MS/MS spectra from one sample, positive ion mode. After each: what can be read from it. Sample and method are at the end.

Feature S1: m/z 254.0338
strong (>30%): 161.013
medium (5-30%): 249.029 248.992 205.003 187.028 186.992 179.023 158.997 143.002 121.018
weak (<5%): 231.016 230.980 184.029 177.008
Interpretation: Reads as metal adduct ion. Confidence 0.80. RT = 15.7 min

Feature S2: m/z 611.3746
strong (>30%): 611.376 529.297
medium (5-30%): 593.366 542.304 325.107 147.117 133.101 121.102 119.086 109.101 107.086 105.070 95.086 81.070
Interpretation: Candidate ion formulas, none certain: C40H51O5+, score 0.64; C28H55N2O12+, score 0.30. The first would be C40H50O5 as [M+H]+. Under C40H51O5+: peaks explained: 593.366 C40H49O4+, 529.297 C34H41O5+, 325.107 C19H17O5+, 147.117 C11H15+, 133.101 C10H13+, 121.102 C9H13+, 119.086 C9H11+, 109.101 C8H13+, 107.086 C8H11+, 105.070 C8H9+, 95.086 C7H11+, 81.070 C6H9+. Neutral losses: H2O to 593.366. RT = 15.0 min

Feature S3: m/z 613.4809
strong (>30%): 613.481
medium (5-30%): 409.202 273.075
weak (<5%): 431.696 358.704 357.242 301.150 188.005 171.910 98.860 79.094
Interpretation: Best ion formula, uncertain: C39H65O5+. A better scan would help confirm this. RT = 15.3 min

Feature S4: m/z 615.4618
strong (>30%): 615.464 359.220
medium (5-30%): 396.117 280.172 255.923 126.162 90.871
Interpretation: Best ion formula, uncertain: C38H63O6+. A better scan would help confirm this. Confidence 0.69. RT = 15.1 min.
Peak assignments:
- 615.464 C38H63O6+ (precursor)
- 359.220 C22H31O4+

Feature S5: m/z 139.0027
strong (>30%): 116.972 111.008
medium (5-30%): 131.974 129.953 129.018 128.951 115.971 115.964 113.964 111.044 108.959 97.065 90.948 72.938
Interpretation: The ion is C6H3O4+. Some main peaks are unassigned, so the spectrum may be mixed. RT = 16.0 min

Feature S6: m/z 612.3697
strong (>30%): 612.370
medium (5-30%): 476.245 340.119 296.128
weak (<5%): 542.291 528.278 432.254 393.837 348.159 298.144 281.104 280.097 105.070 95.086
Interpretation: Candidate ion formulas, none certain: C39H50NO5+, score 0.18. Small ions: 105.070 C8H9+. RT = 14.7 min

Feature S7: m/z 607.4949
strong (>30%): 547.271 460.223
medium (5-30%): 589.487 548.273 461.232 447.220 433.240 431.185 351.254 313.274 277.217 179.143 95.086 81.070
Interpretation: Best ion formula, uncertain: C37H67O6+. Another ion of the same compound would help confirm this. RT = 15.0 min

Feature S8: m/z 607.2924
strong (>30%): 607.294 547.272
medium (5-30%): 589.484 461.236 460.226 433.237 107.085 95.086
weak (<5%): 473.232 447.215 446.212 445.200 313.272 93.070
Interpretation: Ion C36H39N4O5+, likely [M+H]+ of C36H38N4O5; structure open. A better scan would help confirm this. Confidence 0.71. RT = 15.1 min.
Peak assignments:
- 607.294 C36H39N4O5+ (precursor)
- 547.272 C34H35N4O3+ (loss of C2H4O2)
- 461.236 C30H29N4O+
- 447.215 C28H31O5+
- 446.212 C31H28NO2+
- 445.200 C28H29O5+
- 107.085 C8H11+
- 95.086 C7H11+
- 93.070 C7H9+

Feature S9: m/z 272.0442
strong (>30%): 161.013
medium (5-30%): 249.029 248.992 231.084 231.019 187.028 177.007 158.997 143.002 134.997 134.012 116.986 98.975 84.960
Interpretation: Neutral losses: C5H7NO3 to 143.002. RT = 15.8 min

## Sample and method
Species named by the depositors: Solanum lycopersicum
Instrument: Q Exactive
Study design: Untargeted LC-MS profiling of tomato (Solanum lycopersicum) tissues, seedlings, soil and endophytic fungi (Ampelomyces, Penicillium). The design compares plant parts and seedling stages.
Material: soil
Method: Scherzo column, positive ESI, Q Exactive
Extract: methanol-water (1:1)
Dataset: Tomato Endophyte Positive Mode
MassIVE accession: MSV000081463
